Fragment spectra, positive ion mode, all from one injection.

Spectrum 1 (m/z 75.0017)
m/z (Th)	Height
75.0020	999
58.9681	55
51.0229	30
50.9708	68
Best ion formula, uncertain: CH3N2S+. This ion alone may not settle the call. Retention time: 5.5 min.

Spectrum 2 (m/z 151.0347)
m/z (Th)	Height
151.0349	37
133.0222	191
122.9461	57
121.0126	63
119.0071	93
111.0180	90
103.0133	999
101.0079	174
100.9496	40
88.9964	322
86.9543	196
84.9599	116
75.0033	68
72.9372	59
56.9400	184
Formula candidates: C3H7N2O5+ (score 0.51, explains 43%). Top candidate: [M+H]+ of C3H6N2O5. Under C3H7N2O5+: peaks explained: 119.0071 C2H3N2O4+, 103.0133 C2H3N2O3+. Retention time: 5.0 min.

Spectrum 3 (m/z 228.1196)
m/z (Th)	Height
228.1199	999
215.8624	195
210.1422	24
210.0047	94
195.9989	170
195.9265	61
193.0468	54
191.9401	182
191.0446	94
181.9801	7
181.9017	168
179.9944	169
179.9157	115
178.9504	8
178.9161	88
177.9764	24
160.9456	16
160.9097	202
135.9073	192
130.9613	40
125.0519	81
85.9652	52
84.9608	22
Ion formula C9H19NNaO4+; adduct and structure open. This ion alone may not settle the call. Some main peaks are unassigned, so the spectrum may be mixed. Retention time: 4.8 min.

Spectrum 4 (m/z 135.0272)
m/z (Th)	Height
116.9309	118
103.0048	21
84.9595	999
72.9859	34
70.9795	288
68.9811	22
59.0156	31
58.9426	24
Likely inorganic or metal-containing ion. Retention time: 6.2 min.

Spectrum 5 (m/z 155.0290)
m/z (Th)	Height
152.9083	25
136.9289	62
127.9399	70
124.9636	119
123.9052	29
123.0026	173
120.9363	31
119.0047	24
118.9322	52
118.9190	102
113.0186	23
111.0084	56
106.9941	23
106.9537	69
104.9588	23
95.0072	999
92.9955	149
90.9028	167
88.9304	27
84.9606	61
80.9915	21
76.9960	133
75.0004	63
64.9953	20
Likely inorganic or metal-containing ion. This scan alone may not settle the call. Retention time: 3.9 min.

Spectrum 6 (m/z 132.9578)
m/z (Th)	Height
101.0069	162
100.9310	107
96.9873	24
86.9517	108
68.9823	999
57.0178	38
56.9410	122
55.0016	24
Likely inorganic or metal-containing ion. Retention time: 4.1 min.

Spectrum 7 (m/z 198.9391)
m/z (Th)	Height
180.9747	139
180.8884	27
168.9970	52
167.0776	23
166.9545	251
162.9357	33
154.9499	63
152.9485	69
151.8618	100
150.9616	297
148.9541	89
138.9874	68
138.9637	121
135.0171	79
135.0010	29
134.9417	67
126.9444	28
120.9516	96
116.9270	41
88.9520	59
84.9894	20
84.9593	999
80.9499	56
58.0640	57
Likely inorganic or metal-containing ion. Retention time: 5.9 min.

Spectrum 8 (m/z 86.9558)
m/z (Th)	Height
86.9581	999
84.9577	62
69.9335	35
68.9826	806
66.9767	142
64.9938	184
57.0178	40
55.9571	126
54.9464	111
Likely inorganic or metal-containing ion. Retention time: 5.8 min.

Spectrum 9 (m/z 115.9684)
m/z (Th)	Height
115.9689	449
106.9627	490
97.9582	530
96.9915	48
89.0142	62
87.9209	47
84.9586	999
Likely inorganic or metal-containing ion. Retention time: 5.6 min.

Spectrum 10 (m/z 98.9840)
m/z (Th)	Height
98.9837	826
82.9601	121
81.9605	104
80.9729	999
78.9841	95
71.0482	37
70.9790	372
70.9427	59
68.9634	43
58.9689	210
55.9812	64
Likely inorganic or metal-containing ion. Retention time: 4.4 min.

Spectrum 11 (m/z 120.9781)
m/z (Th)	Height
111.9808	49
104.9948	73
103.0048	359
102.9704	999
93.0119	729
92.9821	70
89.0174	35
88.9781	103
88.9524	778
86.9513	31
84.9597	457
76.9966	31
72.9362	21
Likely inorganic or metal-containing ion. This scan alone may not settle the call. Retention time: 5.5 min.

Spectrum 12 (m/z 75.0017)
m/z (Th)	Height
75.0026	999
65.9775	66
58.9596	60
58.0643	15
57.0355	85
Likely inorganic or metal-containing ion. This scan alone may not settle the call. Retention time: 4.4 min.

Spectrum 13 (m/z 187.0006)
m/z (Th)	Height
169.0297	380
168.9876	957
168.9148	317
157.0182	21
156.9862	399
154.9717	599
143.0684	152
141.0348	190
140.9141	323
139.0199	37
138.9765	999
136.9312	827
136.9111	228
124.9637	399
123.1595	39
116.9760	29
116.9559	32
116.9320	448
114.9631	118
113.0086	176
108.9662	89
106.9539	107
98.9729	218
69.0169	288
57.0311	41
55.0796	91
Best ion formula, uncertain: C3H8O7P+. Some main peaks are unassigned, so the spectrum may be mixed. Retention time: 5.5 min.

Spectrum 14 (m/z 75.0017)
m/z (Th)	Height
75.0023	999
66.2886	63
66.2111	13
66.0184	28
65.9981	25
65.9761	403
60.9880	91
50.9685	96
Best ion formula, uncertain: CH3N2S+. This ion alone may not settle the call. Retention time: 5.0 min.

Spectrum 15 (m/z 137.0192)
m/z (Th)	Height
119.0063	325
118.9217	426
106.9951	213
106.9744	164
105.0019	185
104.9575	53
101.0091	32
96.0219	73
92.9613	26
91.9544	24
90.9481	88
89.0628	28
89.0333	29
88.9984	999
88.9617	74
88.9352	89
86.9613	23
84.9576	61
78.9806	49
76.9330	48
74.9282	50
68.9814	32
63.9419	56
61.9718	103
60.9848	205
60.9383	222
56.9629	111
Likely inorganic or metal-containing ion. Retention time: 4.1 min.

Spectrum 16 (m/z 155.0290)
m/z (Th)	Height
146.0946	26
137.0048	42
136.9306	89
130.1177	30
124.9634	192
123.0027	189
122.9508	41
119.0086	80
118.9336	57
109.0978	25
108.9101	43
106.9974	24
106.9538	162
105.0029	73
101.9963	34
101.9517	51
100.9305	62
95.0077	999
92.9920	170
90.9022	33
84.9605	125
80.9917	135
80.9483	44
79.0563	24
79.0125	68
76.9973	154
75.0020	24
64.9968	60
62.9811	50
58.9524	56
Neutral losses: CH4O to 123.0027, C2H4O2 to 95.0077. Retention time: 5.0 min.

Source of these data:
Instrument: 6545 Q-TOF LC/MS
Run type: blank
Title: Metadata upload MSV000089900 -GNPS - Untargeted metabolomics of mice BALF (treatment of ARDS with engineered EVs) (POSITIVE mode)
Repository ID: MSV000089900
